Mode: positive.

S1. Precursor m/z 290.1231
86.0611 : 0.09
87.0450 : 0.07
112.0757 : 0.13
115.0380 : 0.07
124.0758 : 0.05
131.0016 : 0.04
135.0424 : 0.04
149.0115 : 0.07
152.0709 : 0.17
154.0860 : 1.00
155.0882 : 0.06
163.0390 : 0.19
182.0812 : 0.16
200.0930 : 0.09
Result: Ion C12H20NO7+, likely [M+H]+ of C12H19NO7; structure open. This scan alone may not settle the call. Estimated probability 0.77. RT 2.3 min.

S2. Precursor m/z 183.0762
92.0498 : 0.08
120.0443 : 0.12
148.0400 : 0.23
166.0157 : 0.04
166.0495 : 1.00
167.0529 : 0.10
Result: Neutral losses: NH3 to 166.0495, H2O + NH3 to 148.0400. Small ions: 92.0498 C6H6N+. Formula candidates: C8H11N2O3+, score 0.93. The first would be C8H10N2O3 as [M+H]+. RT 2.4 min.

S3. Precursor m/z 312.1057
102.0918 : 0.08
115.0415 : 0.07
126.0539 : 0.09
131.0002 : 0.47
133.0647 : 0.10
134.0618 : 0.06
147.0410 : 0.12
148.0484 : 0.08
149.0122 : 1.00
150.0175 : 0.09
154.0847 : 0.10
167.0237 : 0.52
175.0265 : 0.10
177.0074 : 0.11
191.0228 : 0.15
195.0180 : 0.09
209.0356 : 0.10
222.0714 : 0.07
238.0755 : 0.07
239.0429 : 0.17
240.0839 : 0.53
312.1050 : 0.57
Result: The ion is C12H19NNaO7+. Another ion of the same compound would help confirm this. RT 2.3 min.

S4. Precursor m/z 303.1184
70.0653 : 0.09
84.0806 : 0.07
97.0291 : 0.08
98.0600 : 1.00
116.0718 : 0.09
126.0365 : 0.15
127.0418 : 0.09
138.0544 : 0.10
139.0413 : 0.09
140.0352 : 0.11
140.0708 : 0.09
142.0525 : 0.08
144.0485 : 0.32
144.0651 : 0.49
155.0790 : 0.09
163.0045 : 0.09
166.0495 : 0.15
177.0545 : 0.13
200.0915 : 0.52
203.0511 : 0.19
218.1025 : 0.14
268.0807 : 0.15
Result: Neutral losses: H2O + NH3 to 268.0807. Main product ions: 268.0807 C12H14NO6+, 218.1025 C9H16NO5+, 200.0915 C9H14NO4+, 166.0495 C8H8NO3+, 144.0651 C6H10NO3+, 98.0600 C5H8NO+. Best ion formula, uncertain: C12H19N2O7+. Class: Carboxylic acids and derivatives. Estimated probability 0.55. RT 0.4 min.

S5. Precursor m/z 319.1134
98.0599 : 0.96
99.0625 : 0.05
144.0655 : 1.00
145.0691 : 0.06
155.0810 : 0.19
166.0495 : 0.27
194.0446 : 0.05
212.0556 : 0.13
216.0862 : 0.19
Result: Ion C12H19N2O8+, likely [M+H]+ of C12H18N2O8; structure open. Estimated probability 0.89. RT 1.1 min.

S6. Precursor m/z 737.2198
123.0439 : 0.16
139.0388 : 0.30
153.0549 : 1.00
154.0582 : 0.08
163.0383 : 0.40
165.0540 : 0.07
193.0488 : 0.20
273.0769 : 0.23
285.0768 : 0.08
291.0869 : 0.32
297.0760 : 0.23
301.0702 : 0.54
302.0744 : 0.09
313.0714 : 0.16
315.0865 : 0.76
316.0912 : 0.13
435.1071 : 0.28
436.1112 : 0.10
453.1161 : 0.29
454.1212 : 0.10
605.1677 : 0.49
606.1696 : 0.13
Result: Small ions: 153.0549 C8H9O3+, 139.0388 C7H7O3+, 123.0439 C7H7O2+. RT 2.7 min.

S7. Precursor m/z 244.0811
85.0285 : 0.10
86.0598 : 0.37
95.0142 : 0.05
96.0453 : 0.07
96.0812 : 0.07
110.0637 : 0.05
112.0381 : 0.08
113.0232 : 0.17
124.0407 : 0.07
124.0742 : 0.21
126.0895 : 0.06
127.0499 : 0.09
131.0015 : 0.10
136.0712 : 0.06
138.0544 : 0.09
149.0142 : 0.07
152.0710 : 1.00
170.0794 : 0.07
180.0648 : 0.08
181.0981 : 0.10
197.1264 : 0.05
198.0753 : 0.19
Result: Neutral losses: CH2O2 to 198.0753. Best ion formula, uncertain: C10H14NO6+. Estimated probability 0.65. RT 0.5 min.
Ranked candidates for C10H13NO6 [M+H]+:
- Cc1ncc(COC(O)C(=O)O)c(CO)c1O 0.39
- other 0.61

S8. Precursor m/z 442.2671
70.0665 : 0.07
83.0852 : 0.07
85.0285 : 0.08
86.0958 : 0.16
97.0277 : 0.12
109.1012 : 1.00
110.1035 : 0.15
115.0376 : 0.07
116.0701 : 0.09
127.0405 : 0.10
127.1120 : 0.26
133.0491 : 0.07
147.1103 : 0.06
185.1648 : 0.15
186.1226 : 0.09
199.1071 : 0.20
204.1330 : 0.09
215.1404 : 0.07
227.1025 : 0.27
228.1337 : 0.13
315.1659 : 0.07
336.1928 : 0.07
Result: Small ions: 127.1120 C8H15O+, 116.0701 C5H10NO2+, 109.1012 C8H13+, 86.0958 C5H12N+, 85.0285 C4H5O2+. RT 2.9 min.

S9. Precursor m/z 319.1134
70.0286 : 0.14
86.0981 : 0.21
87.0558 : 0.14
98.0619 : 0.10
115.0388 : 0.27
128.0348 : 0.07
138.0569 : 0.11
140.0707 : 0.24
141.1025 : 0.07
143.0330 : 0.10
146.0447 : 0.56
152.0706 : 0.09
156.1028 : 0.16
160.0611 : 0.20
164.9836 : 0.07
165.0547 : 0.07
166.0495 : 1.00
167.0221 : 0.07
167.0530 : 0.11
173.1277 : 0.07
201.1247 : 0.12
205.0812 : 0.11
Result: Ion C12H19N2O8+, likely [M+H]+ of C12H18N2O8; structure open. Estimated probability 0.71. RT 0.6 min.

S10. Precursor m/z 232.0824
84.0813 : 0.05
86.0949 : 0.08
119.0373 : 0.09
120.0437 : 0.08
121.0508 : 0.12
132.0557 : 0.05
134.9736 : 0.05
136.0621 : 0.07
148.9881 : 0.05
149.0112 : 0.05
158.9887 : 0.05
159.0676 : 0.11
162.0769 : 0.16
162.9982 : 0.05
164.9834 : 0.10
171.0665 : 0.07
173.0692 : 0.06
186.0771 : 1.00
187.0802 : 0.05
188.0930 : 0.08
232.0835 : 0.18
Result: Neutral losses: CH2O2 to 186.0771. Small ions: 171.0665 C9H7N4+, 162.0769 C7H8N5+, 136.0621 C5H6N5+, 121.0508 C5H5N4+. Formula candidates: C10H10N5O2+, score 0.21. RT 0.7 min.

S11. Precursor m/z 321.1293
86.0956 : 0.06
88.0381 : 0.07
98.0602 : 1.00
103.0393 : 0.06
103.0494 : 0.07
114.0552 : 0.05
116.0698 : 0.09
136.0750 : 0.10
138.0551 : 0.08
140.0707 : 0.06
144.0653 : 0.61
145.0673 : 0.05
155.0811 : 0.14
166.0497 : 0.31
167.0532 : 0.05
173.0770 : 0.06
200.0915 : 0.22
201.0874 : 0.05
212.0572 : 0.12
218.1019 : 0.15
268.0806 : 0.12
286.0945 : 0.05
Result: Main product ions: 166.0497 C8H8NO3+, 144.0653 C6H10NO3+, 98.0602 C5H8NO+. Ion C12H21N2O8+, likely [M+H]+ of C12H20N2O8; structure open. Class: Carboxylic acids and derivatives. Estimated probability 0.86. RT 0.5 min.

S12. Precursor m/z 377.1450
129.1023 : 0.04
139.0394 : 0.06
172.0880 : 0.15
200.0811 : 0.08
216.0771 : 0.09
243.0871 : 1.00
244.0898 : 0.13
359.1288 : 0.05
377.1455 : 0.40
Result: Main product ions: 216.0771 C11H10N3O2+, 200.0811 C11H10N3O+, 139.0394 C7H7O3+. Likely Riboflavin, Cc1cc2nc3c(=O)[nH]c(=O)nc-3n(CC(O)C(O)C(O)CO)c2cc1C (C17H20N4O6, [M+H]+). Class: Pteridines and derivatives. Estimated probability 0.82. RT 2.8 min.
Ranked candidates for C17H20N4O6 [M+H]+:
- Riboflavin, Cc1cc2nc3c(=O)[nH]c(=O)nc-3n(CC(O)C(O)C(O)CO)c2cc1C 0.82
- other 0.18

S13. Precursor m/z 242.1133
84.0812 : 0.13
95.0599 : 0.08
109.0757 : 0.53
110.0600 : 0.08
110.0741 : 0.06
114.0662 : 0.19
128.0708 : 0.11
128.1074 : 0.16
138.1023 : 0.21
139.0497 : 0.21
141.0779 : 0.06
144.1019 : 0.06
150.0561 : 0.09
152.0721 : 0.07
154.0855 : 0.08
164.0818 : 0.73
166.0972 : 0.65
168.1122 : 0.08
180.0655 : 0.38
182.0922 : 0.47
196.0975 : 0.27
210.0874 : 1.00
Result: Neutral losses: CH4O to 210.0874, C2H4O2 to 182.0922. Best ion formula, uncertain: C10H16N3O4+. Estimated probability 0.53. RT 0.4 min.

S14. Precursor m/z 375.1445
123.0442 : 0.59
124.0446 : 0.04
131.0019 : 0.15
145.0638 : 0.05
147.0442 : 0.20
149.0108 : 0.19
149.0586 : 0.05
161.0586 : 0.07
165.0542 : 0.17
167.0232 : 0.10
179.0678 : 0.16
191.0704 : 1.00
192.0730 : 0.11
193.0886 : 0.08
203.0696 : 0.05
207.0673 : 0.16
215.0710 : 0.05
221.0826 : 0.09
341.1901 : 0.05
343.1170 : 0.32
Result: Neutral losses: CH4O to 343.1170. Small ions: 123.0442 C7H7O2+. RT 5.0 min.

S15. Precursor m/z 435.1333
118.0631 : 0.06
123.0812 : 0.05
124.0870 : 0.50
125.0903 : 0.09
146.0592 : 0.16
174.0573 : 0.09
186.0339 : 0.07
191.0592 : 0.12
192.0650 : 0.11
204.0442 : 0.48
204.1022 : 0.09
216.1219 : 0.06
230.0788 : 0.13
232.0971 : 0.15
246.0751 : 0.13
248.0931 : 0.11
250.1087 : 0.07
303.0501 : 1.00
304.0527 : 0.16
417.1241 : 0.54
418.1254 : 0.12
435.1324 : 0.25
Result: Ion C19H23N4O6S+, likely [M+H]+ of C19H22N4O6S; structure open. Class: Benzene and substituted derivatives. This scan alone may not settle the call. Estimated probability 0.87. RT 3.4 min.

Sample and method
Source given for the study: food metagenome
Acquired on: maXis
Sample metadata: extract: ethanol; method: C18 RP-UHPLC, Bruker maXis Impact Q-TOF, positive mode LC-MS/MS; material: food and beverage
Title: Global Foodomics dataset 3500
Repository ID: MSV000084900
